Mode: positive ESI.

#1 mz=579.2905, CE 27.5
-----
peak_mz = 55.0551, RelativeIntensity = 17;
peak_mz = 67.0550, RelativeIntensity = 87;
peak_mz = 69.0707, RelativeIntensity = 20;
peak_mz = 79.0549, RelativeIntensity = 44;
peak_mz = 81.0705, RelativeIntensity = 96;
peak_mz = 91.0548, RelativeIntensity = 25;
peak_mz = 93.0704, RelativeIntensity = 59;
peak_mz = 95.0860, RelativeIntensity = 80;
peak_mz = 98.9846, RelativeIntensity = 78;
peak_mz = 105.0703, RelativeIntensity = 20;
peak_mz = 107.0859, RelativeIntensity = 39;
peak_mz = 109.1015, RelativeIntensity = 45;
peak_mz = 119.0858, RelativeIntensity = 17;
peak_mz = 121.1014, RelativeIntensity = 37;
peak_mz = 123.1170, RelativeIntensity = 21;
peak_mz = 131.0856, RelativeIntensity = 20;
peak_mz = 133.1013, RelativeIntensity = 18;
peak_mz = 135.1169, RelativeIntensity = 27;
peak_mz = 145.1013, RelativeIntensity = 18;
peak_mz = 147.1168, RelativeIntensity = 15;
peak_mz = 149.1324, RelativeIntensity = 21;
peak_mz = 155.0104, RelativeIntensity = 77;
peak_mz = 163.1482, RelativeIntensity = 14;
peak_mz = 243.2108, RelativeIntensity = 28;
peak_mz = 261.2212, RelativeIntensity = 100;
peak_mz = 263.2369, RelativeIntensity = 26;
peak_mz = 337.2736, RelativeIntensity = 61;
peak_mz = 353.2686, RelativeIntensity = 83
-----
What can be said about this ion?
Low-mass fragments fit 163.1482 C12H19+, 149.1324 C11H17+, 147.1168 C11H15+, 145.1013 C11H13+, 135.1169 C10H15+, 133.1013 C10H13+, 131.0856 C10H11+, 123.1170 C9H15+, 121.1014 C9H13+, 119.0858 C9H11+, 109.1015 C8H13+, 107.0859 C8H11+, 105.0703 C8H9+, 95.0860 C7H11+, 93.0704 C7H9+, 91.0548 C7H7+. Often a marker: 91.0548 (benzyl or tropylium); isomers are possible. No confident formula. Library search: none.

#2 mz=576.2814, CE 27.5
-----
peak_mz = 91.0549, RelativeIntensity = 7, id = C7H7+;
peak_mz = 105.0702, RelativeIntensity = 4;
peak_mz = 119.0496, RelativeIntensity = 3;
peak_mz = 122.0367, RelativeIntensity = 7;
peak_mz = 131.0492, RelativeIntensity = 12, id = C9H7O+;
peak_mz = 133.0650, RelativeIntensity = 5, id = C9H9O+;
peak_mz = 137.0599, RelativeIntensity = 100, id = C8H9O2+;
peak_mz = 147.0441, RelativeIntensity = 4;
peak_mz = 151.0756, RelativeIntensity = 15, id = C9H11O2+;
peak_mz = 161.0602, RelativeIntensity = 10, id = C10H9O2+;
peak_mz = 163.0755, RelativeIntensity = 16, id = C10H11O2+;
peak_mz = 175.0756, RelativeIntensity = 13, id = C11H11O2+;
peak_mz = 187.0758, RelativeIntensity = 5, id = C12H11O2+;
peak_mz = 189.0913, RelativeIntensity = 5, id = C12H13O2+;
peak_mz = 227.1068, RelativeIntensity = 4, id = C15H15O2+;
peak_mz = 233.0962, RelativeIntensity = 4;
peak_mz = 265.0850, RelativeIntensity = 3;
peak_mz = 285.1123, RelativeIntensity = 3;
peak_mz = 287.1274, RelativeIntensity = 10, id = C17H19O4+;
peak_mz = 311.1272, RelativeIntensity = 5;
peak_mz = 313.1430, RelativeIntensity = 4;
peak_mz = 329.1383, RelativeIntensity = 3;
peak_mz = 335.0920, RelativeIntensity = 4;
peak_mz = 351.1588, RelativeIntensity = 10, id = C22H23O4+;
peak_mz = 369.1703, RelativeIntensity = 4, id = C22H25O5+;
peak_mz = 381.1674, RelativeIntensity = 4;
peak_mz = 475.2130, RelativeIntensity = 7, id = C29H31O6+;
peak_mz = 493.2231, RelativeIntensity = 6, id = C29H33O7+
-----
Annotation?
Tentatively COc1cc(CC(CO)C(CO)Cc2ccc(OC(CO)C(O)c3ccc(O)c(OC)c3)c(OC)c2)ccc1O or a related isomer (C30H38O10, [M+NH4]+). Likely class: Dibenzylbutane lignans. (p = 0.52).
Chance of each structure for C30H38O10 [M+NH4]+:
  COc1cc(CC(CO)C(CO)Cc2ccc(OC(CO)C(O)c3ccc(O)c(OC)c3)c(OC)c2)ccc1O: 0.33
  something else: 0.67

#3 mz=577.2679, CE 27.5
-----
peak_mz = 67.0551, RelativeIntensity = 28, id = C5H7+;
peak_mz = 69.0708, RelativeIntensity = 11, id = C5H9+;
peak_mz = 79.0549, RelativeIntensity = 39, id = C6H7+;
peak_mz = 81.0705, RelativeIntensity = 33, id = C6H9+;
peak_mz = 86.9093, RelativeIntensity = 17;
peak_mz = 91.0548, RelativeIntensity = 36, id = C7H7+;
peak_mz = 93.0705, RelativeIntensity = 47, id = C7H9+;
peak_mz = 95.0860, RelativeIntensity = 19, id = C7H11+;
peak_mz = 105.0703, RelativeIntensity = 47, id = C8H9+;
peak_mz = 107.0859, RelativeIntensity = 25, id = C8H11+;
peak_mz = 109.0287, RelativeIntensity = 19, id = C6H5O2+;
peak_mz = 117.0699, RelativeIntensity = 13, id = C9H9+;
peak_mz = 119.0858, RelativeIntensity = 39, id = C9H11+;
peak_mz = 121.1015, RelativeIntensity = 25, id = C9H13+;
peak_mz = 131.0855, RelativeIntensity = 18, id = C10H11+;
peak_mz = 133.1014, RelativeIntensity = 34, id = C10H13+;
peak_mz = 135.1168, RelativeIntensity = 23, id = C10H15+;
peak_mz = 145.1010, RelativeIntensity = 20, id = C11H13+;
peak_mz = 147.1168, RelativeIntensity = 38, id = C11H15+;
peak_mz = 149.1323, RelativeIntensity = 11, id = C11H17+;
peak_mz = 159.1167, RelativeIntensity = 19, id = C12H15+;
peak_mz = 161.1325, RelativeIntensity = 29, id = C12H17+;
peak_mz = 171.1167, RelativeIntensity = 12, id = C13H15+;
peak_mz = 173.1323, RelativeIntensity = 11, id = C13H17+;
peak_mz = 185.1325, RelativeIntensity = 10, id = C14H17+;
peak_mz = 241.1951, RelativeIntensity = 29, id = C18H25+;
peak_mz = 259.2056, RelativeIntensity = 78, id = C18H27O+;
peak_mz = 351.2529, RelativeIntensity = 100, id = C21H35O4+
-----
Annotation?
A weak lead: SQMG 18:4, C27H44O11S, [M+H]+. (p = 0.78).

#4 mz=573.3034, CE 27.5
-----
peak_mz = 55.0551, RelativeIntensity = 3;
peak_mz = 57.0344, RelativeIntensity = 5, id = C3H5O+;
peak_mz = 57.0708, RelativeIntensity = 25, id = C4H9+;
peak_mz = 67.0551, RelativeIntensity = 7, id = C5H7+;
peak_mz = 69.0708, RelativeIntensity = 4, id = C5H9+;
peak_mz = 71.0863, RelativeIntensity = 18, id = C5H11+;
peak_mz = 81.0343, RelativeIntensity = 4, id = C5H5O+;
peak_mz = 81.0706, RelativeIntensity = 9, id = C6H9+;
peak_mz = 83.0861, RelativeIntensity = 6, id = C6H11+;
peak_mz = 85.1018, RelativeIntensity = 11, id = C6H13+;
peak_mz = 95.0860, RelativeIntensity = 11, id = C7H11+;
peak_mz = 97.1018, RelativeIntensity = 3;
peak_mz = 98.9846, RelativeIntensity = 25, id = H4O4P+;
peak_mz = 109.0288, RelativeIntensity = 2;
peak_mz = 109.1017, RelativeIntensity = 5, id = C8H13+;
peak_mz = 123.1170, RelativeIntensity = 2;
peak_mz = 155.0104, RelativeIntensity = 24, id = C3H8O5P+;
peak_mz = 173.0210, RelativeIntensity = 2;
peak_mz = 239.2367, RelativeIntensity = 5, id = C16H31O+;
peak_mz = 261.0362, RelativeIntensity = 2;
peak_mz = 313.2735, RelativeIntensity = 100, id = C19H37O3+;
peak_mz = 314.2771, RelativeIntensity = 3;
peak_mz = 317.0624, RelativeIntensity = 4;
peak_mz = 335.0739, RelativeIntensity = 3;
peak_mz = 393.2412, RelativeIntensity = 5, id = C19H38O6P+;
peak_mz = 401.2890, RelativeIntensity = 3;
peak_mz = 491.2130, RelativeIntensity = 4;
peak_mz = 537.2816, RelativeIntensity = 4
-----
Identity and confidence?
Probably LPI 16:0, C25H49O12P, as [M+H]+. (p = 0.79).

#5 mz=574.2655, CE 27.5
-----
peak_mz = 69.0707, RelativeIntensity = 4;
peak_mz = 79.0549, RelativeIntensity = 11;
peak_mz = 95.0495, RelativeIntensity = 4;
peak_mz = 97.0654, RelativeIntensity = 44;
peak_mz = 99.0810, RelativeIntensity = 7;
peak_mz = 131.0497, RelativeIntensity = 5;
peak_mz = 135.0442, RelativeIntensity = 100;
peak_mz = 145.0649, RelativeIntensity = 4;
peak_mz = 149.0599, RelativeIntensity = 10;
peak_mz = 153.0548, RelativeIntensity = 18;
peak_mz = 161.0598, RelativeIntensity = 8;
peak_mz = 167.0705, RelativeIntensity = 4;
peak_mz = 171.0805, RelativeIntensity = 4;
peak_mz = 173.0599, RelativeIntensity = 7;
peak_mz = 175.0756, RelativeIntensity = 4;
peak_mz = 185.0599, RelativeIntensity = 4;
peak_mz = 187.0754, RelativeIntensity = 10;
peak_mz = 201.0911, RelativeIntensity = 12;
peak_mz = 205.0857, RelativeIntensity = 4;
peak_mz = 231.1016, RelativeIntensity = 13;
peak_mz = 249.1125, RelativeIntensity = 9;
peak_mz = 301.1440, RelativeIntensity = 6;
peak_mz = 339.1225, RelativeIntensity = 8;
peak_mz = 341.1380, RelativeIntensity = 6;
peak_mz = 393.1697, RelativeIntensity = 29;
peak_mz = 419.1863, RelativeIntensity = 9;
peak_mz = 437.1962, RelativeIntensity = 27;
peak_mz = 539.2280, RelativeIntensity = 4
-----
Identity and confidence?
Formula candidates: C30H40NO10+, score 0.61. Under C30H40NO10+: main product ions: 437.1962 C26H29O6+, 393.1697 C24H25O5+, 341.1380 C20H21O5+, 339.1225 C20H19O5+, 301.1440 C18H21O4+, 249.1125 C14H17O4+, 231.1016 C14H15O3+, 201.0911 C13H13O2+, 187.0754 C12H11O2+, 175.0756 C11H11O2+, 173.0599 C11H9O2+, 167.0705 C9H11O3+, 161.0598 C10H9O2+, 153.0548 C8H9O3+, 149.0599 C9H9O2+, 135.0442 C8H7O2+, 131.0497 C9H7O+, 99.0810 C6H11O+, 97.0654 C6H9O+, 95.0495 C6H7O+, 79.0549 C6H7+, 69.0707 C5H9+. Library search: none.

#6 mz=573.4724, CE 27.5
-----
peak_mz = 55.0551, RelativeIntensity = 48, id = C4H7+;
peak_mz = 67.0550, RelativeIntensity = 51, id = C5H7+;
peak_mz = 69.0707, RelativeIntensity = 95, id = C5H9+;
peak_mz = 79.0548, RelativeIntensity = 24, id = C6H7+;
peak_mz = 81.0705, RelativeIntensity = 86, id = C6H9+;
peak_mz = 83.0862, RelativeIntensity = 60, id = C6H11+;
peak_mz = 91.0548, RelativeIntensity = 20, id = C7H7+;
peak_mz = 93.0705, RelativeIntensity = 35, id = C7H9+;
peak_mz = 95.0860, RelativeIntensity = 78, id = C7H11+;
peak_mz = 97.1016, RelativeIntensity = 64, id = C7H13+;
peak_mz = 105.0703, RelativeIntensity = 22, id = C8H9+;
peak_mz = 107.0857, RelativeIntensity = 24, id = C8H11+;
peak_mz = 109.1015, RelativeIntensity = 38, id = C8H13+;
peak_mz = 111.1172, RelativeIntensity = 30, id = C8H15+;
peak_mz = 119.0858, RelativeIntensity = 27, id = C9H11+;
peak_mz = 121.1014, RelativeIntensity = 49, id = C9H13+;
peak_mz = 123.1171, RelativeIntensity = 23, id = C9H15+;
peak_mz = 133.1013, RelativeIntensity = 29, id = C10H13+;
peak_mz = 135.1169, RelativeIntensity = 40, id = C10H15+;
peak_mz = 139.1115, RelativeIntensity = 16, id = C9H15O+;
peak_mz = 147.1168, RelativeIntensity = 21, id = C11H15+;
peak_mz = 161.1327, RelativeIntensity = 21, id = C12H17+;
peak_mz = 217.1952, RelativeIntensity = 67, id = C16H25+;
peak_mz = 235.2055, RelativeIntensity = 100, id = C16H27O+;
peak_mz = 253.2162, RelativeIntensity = 98, id = C16H29O2+;
peak_mz = 271.2267, RelativeIntensity = 32, id = C16H31O3+;
peak_mz = 285.2420, RelativeIntensity = 73, id = C17H33O3+;
peak_mz = 300.2896, RelativeIntensity = 20
-----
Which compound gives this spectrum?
Tentative composition C33H65O7+. (p = 0.78).

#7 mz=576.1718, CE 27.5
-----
peak_mz = 121.0287, RelativeIntensity = 5, id = C7H5O2+;
peak_mz = 141.0184, RelativeIntensity = 2;
peak_mz = 165.0185, RelativeIntensity = 2;
peak_mz = 183.0291, RelativeIntensity = 1;
peak_mz = 243.0652, RelativeIntensity = 1;
peak_mz = 299.0551, RelativeIntensity = 100, id = C16H11O6+;
peak_mz = 300.0585, RelativeIntensity = 2;
peak_mz = 461.1080, RelativeIntensity = 8, id = C22H21O11+
-----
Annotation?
Tentative composition C27H30NO13+. (p = 0.88).

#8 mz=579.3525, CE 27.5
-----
peak_mz = 57.0343, RelativeIntensity = 4, id = C3H5O+;
peak_mz = 67.0551, RelativeIntensity = 13, id = C5H7+;
peak_mz = 69.0707, RelativeIntensity = 6, id = C5H9+;
peak_mz = 81.0705, RelativeIntensity = 3;
peak_mz = 95.0495, RelativeIntensity = 3;
peak_mz = 95.0860, RelativeIntensity = 6, id = C7H11+;
peak_mz = 109.1016, RelativeIntensity = 25, id = C8H13+;
peak_mz = 123.0808, RelativeIntensity = 7, id = C8H11O+;
peak_mz = 137.0961, RelativeIntensity = 14, id = C9H13O+;
peak_mz = 151.0752, RelativeIntensity = 16, id = C9H11O2+;
peak_mz = 151.1118, RelativeIntensity = 5, id = C10H15O+;
peak_mz = 155.1067, RelativeIntensity = 7, id = C9H15O2+;
peak_mz = 165.0912, RelativeIntensity = 6, id = C10H13O2+;
peak_mz = 177.0910, RelativeIntensity = 5, id = C11H13O2+;
peak_mz = 178.0990, RelativeIntensity = 9;
peak_mz = 179.1072, RelativeIntensity = 12, id = C11H15O2+;
peak_mz = 180.1142, RelativeIntensity = 14, id = C11H16O2+•;
peak_mz = 181.1221, RelativeIntensity = 21, id = C11H17O2+;
peak_mz = 207.1018, RelativeIntensity = 7, id = C12H15O3+;
peak_mz = 225.1122, RelativeIntensity = 44, id = C12H17O4+;
peak_mz = 247.1328, RelativeIntensity = 22, id = C15H19O3+;
peak_mz = 263.1277, RelativeIntensity = 7, id = C15H19O4+;
peak_mz = 317.2112, RelativeIntensity = 100, id = C20H29O3+;
peak_mz = 318.2141, RelativeIntensity = 3;
peak_mz = 333.2059, RelativeIntensity = 15, id = C20H29O4+;
peak_mz = 351.2175, RelativeIntensity = 15, id = C20H31O5+;
peak_mz = 487.3033, RelativeIntensity = 5;
peak_mz = 579.3551, RelativeIntensity = 10, id = C32H51O9+ (precursor)
-----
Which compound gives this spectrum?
C32H51O9+; most likely C32H50O9 as [M+H]+. No structure assigned. (p = 0.82).

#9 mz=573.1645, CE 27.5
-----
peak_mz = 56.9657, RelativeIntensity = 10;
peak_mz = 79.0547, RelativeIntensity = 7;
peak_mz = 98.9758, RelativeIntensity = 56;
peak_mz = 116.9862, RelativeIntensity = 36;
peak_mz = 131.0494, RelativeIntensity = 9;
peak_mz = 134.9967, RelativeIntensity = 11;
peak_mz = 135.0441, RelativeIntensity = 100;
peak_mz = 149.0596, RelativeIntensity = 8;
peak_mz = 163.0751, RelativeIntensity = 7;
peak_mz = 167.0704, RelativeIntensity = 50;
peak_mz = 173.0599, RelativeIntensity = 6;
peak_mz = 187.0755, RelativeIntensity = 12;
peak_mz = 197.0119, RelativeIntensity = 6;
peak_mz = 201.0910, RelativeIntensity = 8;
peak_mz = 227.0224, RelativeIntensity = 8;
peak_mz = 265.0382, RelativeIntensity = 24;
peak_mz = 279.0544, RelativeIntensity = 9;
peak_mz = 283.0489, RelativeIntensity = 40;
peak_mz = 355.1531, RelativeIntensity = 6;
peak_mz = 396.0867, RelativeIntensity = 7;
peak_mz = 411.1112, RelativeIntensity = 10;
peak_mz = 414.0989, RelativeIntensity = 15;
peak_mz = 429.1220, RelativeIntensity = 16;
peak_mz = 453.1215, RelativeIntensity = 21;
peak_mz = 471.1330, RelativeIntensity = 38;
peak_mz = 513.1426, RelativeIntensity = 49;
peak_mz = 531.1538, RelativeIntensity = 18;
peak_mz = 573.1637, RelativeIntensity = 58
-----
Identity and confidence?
Neutral losses: C2H2O to 531.1538, C6H10O5 to 411.1112. Low-mass fragments fit 79.0547 C6H7+. No confident formula. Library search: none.

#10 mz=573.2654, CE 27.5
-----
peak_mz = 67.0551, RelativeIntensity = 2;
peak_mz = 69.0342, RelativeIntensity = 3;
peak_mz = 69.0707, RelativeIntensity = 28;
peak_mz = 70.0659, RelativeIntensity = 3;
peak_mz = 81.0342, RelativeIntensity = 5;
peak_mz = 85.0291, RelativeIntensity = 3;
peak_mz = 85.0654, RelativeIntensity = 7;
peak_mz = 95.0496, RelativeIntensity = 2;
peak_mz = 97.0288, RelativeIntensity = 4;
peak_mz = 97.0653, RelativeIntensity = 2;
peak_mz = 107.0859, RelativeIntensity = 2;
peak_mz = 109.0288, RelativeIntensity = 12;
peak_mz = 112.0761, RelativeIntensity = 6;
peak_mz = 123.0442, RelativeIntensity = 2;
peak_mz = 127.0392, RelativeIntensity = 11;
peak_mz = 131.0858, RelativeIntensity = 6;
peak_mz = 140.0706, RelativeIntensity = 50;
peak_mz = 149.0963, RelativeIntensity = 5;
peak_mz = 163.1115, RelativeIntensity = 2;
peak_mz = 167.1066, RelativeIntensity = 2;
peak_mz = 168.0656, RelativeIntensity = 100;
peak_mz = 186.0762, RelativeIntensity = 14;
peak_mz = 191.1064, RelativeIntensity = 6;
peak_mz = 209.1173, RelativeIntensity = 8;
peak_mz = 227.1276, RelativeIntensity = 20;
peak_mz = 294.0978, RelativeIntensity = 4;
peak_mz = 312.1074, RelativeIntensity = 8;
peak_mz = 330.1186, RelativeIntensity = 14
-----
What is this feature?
Low-mass fragments fit 168.0656 C8H10NO3+, 140.0706 C7H10NO2+, 131.0858 C10H11+, 127.0392 C6H7O3+, 112.0761 C6H10NO+, 109.0288 C6H5O2+. Formula candidates: C26H41N2O12+, score 0.28. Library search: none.

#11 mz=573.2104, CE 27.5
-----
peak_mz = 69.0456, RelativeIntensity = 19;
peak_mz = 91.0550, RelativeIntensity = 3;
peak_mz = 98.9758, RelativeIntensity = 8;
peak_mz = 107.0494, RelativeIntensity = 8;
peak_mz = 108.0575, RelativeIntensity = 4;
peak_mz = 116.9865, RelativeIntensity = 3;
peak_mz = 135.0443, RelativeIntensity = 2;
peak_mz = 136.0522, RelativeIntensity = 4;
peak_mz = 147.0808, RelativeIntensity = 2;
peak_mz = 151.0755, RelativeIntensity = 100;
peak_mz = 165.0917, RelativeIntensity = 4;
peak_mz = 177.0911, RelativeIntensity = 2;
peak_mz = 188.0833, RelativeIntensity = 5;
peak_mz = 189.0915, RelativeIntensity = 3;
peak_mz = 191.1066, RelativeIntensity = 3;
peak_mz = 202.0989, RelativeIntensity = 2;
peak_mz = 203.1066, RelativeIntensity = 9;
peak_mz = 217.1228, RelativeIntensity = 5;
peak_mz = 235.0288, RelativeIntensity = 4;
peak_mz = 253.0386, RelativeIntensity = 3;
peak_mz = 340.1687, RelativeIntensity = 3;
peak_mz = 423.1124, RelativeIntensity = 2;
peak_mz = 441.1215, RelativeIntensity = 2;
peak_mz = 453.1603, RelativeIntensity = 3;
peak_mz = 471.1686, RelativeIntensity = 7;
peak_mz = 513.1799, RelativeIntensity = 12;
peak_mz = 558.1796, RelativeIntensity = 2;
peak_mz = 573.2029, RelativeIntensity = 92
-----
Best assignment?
Low-mass fragments fit 151.0755 C9H11O2+, 107.0494 C7H7O+. No confident formula. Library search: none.

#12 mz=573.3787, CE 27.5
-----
peak_mz = 57.0707, RelativeIntensity = 11, id = C4H9+;
peak_mz = 67.0550, RelativeIntensity = 9, id = C5H7+;
peak_mz = 69.0343, RelativeIntensity = 5, id = C4H5O+;
peak_mz = 69.0706, RelativeIntensity = 5, id = C5H9+;
peak_mz = 71.0499, RelativeIntensity = 12, id = C4H7O+;
peak_mz = 71.0863, RelativeIntensity = 7, id = C5H11+;
peak_mz = 81.0705, RelativeIntensity = 9, id = C6H9+;
peak_mz = 83.0862, RelativeIntensity = 5, id = C6H11+;
peak_mz = 93.0704, RelativeIntensity = 11, id = C7H9+;
peak_mz = 95.0860, RelativeIntensity = 15, id = C7H11+;
peak_mz = 98.9846, RelativeIntensity = 9;
peak_mz = 99.0809, RelativeIntensity = 7, id = C6H11O+;
peak_mz = 105.0703, RelativeIntensity = 5, id = C8H9+;
peak_mz = 107.0860, RelativeIntensity = 8, id = C8H11+;
peak_mz = 109.1015, RelativeIntensity = 21, id = C8H13+;
peak_mz = 111.0808, RelativeIntensity = 25, id = C7H11O+;
peak_mz = 119.0856, RelativeIntensity = 6, id = C9H11+;
peak_mz = 125.0961, RelativeIntensity = 9, id = C8H13O+;
peak_mz = 127.1118, RelativeIntensity = 19, id = C8H15O+;
peak_mz = 137.0963, RelativeIntensity = 6, id = C9H13O+;
peak_mz = 145.1012, RelativeIntensity = 5, id = C11H13+;
peak_mz = 155.0105, RelativeIntensity = 8;
peak_mz = 155.1066, RelativeIntensity = 100, id = C9H15O2+;
peak_mz = 157.1012, RelativeIntensity = 6, id = C12H13+;
peak_mz = 197.1323, RelativeIntensity = 5, id = C15H17+;
peak_mz = 313.2735, RelativeIntensity = 37, id = C19H37O3+;
peak_mz = 343.2271, RelativeIntensity = 5, id = C22H31O3+;
peak_mz = 453.3360, RelativeIntensity = 8, id = C30H45O3+
-----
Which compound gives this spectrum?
C34H53O7+; most likely C34H52O7 as [M+H]+. No structure assigned. (p = 0.84).

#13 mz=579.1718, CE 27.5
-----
peak_mz = 71.0500, RelativeIntensity = 3;
peak_mz = 85.0291, RelativeIntensity = 4, id = C4H5O2+;
peak_mz = 153.0182, RelativeIntensity = 3;
peak_mz = 271.0601, RelativeIntensity = 100, id = C15H11O5+;
peak_mz = 272.0636, RelativeIntensity = 3;
peak_mz = 433.1132, RelativeIntensity = 15, id = C21H21O10+
-----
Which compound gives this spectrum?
Tentatively Isorhoifolin, CC1OC(OCC2OC(Oc3cc(O)c4c(=O)cc(-c5ccc(O)cc5)oc4c3)C(O)C(O)C2O)C(O)C(O)C1O or a related isomer (C27H30O14, [M+H]+). (p = 0.67).
Chance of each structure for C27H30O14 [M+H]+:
  Isorhoifolin, CC1OC(OCC2OC(Oc3cc(O)c4c(=O)cc(-c5ccc(O)cc5)oc4c3)C(O)C(O)C2O)C(O)C(O)C1O: 0.67
  something else: 0.33

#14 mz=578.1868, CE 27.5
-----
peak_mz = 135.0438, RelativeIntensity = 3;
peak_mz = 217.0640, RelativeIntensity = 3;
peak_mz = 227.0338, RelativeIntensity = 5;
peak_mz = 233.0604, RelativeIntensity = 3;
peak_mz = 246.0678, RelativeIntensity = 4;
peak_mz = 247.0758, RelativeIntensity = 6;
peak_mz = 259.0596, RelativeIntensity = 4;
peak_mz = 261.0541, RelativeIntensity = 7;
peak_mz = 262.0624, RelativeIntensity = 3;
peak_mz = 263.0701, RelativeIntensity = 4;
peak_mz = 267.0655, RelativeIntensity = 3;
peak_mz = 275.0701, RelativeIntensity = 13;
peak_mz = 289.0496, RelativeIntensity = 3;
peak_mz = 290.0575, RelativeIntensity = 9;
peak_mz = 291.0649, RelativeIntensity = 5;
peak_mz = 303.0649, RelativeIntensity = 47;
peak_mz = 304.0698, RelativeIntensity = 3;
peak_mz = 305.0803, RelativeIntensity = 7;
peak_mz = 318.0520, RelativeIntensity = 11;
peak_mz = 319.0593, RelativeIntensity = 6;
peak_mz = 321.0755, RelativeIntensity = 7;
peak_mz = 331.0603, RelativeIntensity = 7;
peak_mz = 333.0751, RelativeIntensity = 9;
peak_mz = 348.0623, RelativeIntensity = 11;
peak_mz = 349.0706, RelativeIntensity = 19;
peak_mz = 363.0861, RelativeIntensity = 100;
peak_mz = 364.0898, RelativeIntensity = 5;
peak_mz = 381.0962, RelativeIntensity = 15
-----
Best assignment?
C27H32NO13+; most likely C27H28O13 as [M+NH4]+. No structure assigned. Some main peaks are unassigned, so the spectrum may be mixed.

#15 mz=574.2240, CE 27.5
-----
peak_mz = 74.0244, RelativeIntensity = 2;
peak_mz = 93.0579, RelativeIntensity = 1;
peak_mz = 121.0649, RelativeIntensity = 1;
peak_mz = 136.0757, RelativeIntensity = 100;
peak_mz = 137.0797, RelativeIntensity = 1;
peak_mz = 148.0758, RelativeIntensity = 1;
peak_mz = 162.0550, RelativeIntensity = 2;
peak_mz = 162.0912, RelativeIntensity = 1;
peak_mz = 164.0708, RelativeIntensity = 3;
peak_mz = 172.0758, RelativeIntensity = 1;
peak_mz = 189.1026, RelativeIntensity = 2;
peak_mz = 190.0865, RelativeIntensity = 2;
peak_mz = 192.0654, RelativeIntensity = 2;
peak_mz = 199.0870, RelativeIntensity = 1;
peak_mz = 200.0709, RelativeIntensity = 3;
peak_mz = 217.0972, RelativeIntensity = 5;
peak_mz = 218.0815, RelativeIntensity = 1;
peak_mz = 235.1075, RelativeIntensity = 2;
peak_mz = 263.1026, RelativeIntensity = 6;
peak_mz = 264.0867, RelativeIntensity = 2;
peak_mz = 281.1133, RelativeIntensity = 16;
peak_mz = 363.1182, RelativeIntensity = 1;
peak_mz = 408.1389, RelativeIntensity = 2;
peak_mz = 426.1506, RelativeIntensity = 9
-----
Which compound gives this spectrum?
Low-mass fragments fit 136.0757 C8H10NO+. Often a marker: 136.0757 (tyrosine immonium); isomers are possible. Formula candidates: C24H36N3O13+, score 0.15. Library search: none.

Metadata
Study organism: Rostellularia procumbens
Mass spectrometer: Q Exactive
Dataset: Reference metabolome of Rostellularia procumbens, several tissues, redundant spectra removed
